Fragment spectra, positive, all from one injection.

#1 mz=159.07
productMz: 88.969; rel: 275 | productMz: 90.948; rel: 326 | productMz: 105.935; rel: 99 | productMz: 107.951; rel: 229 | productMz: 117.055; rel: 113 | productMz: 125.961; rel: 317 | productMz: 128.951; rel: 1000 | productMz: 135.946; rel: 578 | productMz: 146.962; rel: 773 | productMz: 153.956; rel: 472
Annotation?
Likely inorganic or metal-containing ion. Retention 29 s.

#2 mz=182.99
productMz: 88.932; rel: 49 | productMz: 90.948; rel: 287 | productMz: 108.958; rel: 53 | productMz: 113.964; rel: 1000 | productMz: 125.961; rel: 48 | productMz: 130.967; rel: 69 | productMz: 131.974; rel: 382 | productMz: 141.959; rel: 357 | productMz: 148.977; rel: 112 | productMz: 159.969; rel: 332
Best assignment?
Likely inorganic or metal-containing ion. Retention 31 s.

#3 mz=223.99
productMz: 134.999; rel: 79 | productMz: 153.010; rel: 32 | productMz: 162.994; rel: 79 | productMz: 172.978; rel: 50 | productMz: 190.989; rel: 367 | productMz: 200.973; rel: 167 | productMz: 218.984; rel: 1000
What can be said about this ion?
Likely metal adduct ion. Retention 33 s.

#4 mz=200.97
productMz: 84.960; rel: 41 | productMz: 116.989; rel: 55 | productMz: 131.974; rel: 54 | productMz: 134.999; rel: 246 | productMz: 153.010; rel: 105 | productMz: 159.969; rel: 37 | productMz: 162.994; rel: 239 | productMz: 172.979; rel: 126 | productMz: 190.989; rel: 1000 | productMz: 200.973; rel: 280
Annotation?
Reads as iron adduct ion (FeC3H8NO4Na+). A better scan would help confirm this. Retention 33 s.

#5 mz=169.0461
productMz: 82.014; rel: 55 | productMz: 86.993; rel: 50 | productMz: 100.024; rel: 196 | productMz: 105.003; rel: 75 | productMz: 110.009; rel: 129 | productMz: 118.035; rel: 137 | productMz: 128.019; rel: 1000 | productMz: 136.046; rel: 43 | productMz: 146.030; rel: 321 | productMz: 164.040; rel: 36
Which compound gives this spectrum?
Reads as magnesium adduct ion (MgC5H9N2O3+). Retention 33 s.

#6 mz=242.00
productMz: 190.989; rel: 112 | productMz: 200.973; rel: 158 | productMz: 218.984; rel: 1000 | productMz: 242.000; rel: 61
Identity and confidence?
Likely inorganic or metal-containing ion. Retention 34 s.

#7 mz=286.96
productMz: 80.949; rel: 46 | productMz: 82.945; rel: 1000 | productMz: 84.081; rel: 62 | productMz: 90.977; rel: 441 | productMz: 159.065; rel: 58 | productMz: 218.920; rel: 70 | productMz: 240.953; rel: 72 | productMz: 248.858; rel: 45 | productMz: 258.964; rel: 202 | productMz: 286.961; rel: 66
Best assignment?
Likely inorganic or metal-containing ion. Retention 34 s.

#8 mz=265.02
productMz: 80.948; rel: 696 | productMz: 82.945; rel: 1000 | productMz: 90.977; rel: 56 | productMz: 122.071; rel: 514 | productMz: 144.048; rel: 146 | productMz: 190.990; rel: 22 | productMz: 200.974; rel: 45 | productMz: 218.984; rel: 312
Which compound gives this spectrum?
Likely inorganic or metal-containing ion. A better scan would help confirm this. Retention 35 s.

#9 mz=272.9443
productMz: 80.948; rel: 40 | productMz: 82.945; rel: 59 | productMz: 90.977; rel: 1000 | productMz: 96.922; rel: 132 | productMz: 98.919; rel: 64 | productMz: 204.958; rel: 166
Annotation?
Likely inorganic or metal-containing ion. Retention 35 s.

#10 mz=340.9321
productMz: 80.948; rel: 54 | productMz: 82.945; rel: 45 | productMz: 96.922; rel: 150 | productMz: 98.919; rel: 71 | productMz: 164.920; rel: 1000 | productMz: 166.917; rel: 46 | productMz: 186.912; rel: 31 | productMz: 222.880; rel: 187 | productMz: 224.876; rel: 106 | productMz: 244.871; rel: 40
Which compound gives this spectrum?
Likely inorganic or metal-containing ion. Retention 36 s.

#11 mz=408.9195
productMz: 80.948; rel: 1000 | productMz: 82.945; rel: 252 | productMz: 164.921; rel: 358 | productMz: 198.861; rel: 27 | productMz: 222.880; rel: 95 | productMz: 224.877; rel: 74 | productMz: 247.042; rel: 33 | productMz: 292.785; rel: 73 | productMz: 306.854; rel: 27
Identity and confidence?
Likely inorganic or metal-containing ion. Retention 36 s.

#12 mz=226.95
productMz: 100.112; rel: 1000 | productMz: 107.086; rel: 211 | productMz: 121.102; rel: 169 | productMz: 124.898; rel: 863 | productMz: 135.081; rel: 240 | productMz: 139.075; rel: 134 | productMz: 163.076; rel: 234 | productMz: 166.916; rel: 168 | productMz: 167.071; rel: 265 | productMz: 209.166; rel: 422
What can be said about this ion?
Likely inorganic or metal-containing ion. A better scan would help confirm this. Retention 36 s.

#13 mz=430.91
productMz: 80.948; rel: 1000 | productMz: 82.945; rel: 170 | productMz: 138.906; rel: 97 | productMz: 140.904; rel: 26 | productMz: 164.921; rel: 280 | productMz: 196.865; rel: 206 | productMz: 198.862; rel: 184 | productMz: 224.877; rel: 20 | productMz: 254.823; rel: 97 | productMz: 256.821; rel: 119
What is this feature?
Likely inorganic or metal-containing ion. Retention 37 s.

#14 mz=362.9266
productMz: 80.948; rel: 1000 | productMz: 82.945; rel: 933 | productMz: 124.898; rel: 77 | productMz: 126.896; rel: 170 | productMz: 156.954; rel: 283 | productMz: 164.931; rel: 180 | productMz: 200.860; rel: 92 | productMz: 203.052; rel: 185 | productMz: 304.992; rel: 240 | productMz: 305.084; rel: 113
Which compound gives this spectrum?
Likely inorganic or metal-containing ion. Retention 37 s.

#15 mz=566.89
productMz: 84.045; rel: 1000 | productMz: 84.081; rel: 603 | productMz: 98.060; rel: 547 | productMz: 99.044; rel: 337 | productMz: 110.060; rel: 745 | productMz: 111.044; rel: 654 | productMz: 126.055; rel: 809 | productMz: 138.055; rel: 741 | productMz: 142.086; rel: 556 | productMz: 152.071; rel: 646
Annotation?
Likely inorganic or metal-containing ion. A better scan would help confirm this. Retention 38 s.

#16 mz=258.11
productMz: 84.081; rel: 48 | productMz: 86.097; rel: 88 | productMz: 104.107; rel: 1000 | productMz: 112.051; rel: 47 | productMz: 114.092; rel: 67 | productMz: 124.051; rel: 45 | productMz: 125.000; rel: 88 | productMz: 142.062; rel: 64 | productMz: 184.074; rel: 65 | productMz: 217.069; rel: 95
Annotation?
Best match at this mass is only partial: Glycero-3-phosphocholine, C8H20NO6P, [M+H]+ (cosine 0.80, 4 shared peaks). No formula scored well. Low-mass fragments fit 142.062 C5H8N3O2+, 114.092 C6H12NO+, 104.107 C5H14NO+, 86.097 C5H12N+. Retention 38 s.

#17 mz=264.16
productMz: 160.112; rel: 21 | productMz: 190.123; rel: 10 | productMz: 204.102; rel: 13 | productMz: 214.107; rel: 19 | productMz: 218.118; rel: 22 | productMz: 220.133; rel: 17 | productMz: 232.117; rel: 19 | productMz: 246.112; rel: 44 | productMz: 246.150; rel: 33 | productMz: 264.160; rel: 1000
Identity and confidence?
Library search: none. No formula scored well. Low-mass fragments fit 160.112 C11H14N+. Retention 40 s.

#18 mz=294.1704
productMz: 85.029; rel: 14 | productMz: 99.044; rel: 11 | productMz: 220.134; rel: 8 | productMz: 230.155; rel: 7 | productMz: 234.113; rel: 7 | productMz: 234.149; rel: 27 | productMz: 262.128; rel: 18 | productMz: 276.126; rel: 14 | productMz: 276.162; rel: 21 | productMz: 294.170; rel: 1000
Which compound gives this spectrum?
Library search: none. No formula scored well. Low-mass fragments fit 99.044 C5H7O2+, 85.029 C4H5O2+. Retention 41 s.

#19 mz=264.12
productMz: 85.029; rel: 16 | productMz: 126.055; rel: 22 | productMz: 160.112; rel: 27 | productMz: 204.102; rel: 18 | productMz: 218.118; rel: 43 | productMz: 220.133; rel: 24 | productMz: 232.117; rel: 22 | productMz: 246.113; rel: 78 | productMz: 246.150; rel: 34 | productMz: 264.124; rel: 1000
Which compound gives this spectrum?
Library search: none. No formula scored well. Low-mass fragments fit 126.055 C6H8NO2+, 85.029 C4H5O2+. Retention 41 s.

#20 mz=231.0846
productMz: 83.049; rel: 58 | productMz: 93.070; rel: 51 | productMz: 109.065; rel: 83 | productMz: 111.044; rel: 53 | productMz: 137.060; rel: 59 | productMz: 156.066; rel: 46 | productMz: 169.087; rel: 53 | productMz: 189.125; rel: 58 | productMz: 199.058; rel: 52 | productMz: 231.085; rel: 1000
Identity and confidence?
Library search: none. No formula scored well. Low-mass fragments fit 156.066 C7H10NO3+, 111.044 C6H7O2+, 109.065 C7H9O+, 93.070 C7H9+, 83.049 C5H7O+. Retention 42 s.

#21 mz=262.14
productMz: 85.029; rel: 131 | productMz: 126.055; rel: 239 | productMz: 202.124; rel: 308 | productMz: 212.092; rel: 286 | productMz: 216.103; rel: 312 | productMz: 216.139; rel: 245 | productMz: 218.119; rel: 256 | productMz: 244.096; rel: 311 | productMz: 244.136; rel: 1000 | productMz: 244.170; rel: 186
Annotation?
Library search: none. No formula scored well. Low-mass fragments fit 126.055 C6H8NO2+, 85.029 C4H5O2+. Retention 42 s.

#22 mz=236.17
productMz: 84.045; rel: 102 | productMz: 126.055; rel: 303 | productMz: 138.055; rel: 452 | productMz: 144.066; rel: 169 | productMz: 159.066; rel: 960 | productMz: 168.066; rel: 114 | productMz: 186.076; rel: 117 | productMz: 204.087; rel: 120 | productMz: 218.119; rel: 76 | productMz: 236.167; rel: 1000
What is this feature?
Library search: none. No formula scored well. Retention 43 s.

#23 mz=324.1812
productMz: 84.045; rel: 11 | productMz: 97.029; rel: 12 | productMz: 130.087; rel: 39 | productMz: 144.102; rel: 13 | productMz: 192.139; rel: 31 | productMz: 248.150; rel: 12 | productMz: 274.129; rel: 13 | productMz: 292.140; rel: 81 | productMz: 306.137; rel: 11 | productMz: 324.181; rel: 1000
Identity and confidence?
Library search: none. No formula scored well. Low-mass fragments fit 144.102 C7H14NO2+, 130.087 C6H12NO2+, 97.029 C5H5O2+, 84.045 C4H6NO+. Retention 43 s.

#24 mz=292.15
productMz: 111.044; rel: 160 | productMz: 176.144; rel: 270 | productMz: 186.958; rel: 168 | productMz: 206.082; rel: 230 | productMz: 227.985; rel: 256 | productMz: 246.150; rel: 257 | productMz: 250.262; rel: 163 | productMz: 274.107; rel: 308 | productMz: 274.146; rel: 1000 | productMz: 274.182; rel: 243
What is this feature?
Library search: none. No formula scored well. Low-mass fragments fit 111.044 C6H7O2+. Retention 43 s.

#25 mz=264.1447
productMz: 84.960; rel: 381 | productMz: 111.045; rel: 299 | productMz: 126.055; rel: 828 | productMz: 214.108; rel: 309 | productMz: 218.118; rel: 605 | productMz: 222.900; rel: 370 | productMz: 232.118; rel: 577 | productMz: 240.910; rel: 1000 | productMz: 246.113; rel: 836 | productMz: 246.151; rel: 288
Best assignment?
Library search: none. No formula scored well. Retention 46 s.

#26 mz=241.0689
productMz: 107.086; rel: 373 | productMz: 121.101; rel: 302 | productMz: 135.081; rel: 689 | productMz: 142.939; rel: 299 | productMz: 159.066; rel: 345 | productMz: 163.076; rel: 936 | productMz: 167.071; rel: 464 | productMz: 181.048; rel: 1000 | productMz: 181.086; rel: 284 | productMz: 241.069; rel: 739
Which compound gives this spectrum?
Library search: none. No formula scored well. Retention 46 s.

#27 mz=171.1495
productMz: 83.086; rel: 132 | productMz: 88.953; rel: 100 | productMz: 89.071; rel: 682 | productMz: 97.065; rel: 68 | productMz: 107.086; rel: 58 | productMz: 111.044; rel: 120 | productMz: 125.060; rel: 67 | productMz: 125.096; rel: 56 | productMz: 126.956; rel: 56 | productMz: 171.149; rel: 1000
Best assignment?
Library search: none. No formula scored well. Low-mass fragments fit 125.096 C8H13O+, 97.065 C6H9O+, 89.071 C3H9N2O+, 83.086 C6H11+. Retention 47 s.

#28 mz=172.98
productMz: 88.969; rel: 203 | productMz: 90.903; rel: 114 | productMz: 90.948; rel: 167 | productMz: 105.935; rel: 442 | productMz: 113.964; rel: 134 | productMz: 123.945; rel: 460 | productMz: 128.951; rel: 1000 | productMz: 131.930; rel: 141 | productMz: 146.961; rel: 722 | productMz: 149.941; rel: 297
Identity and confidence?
Likely inorganic or metal-containing ion. Retention 49 s.

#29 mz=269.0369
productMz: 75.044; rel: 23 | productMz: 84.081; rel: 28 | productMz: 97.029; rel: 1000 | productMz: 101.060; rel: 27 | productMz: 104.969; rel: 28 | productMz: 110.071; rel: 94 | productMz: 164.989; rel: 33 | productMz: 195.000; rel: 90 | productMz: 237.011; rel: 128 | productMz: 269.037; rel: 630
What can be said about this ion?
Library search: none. No formula scored well. Retention 51 s.

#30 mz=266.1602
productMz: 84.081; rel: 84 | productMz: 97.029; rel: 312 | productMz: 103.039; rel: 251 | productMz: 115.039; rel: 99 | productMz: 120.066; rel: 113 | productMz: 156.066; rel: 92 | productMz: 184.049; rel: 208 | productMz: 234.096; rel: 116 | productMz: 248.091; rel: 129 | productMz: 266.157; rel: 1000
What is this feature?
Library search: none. No formula scored well. Low-mass fragments fit 120.066 C4H10NO3+, 103.039 C4H7O3+, 84.081 C5H10N+. Retention 52 s.

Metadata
Source given for the study: environmental samples
Instrument: Q Exactive
Sample: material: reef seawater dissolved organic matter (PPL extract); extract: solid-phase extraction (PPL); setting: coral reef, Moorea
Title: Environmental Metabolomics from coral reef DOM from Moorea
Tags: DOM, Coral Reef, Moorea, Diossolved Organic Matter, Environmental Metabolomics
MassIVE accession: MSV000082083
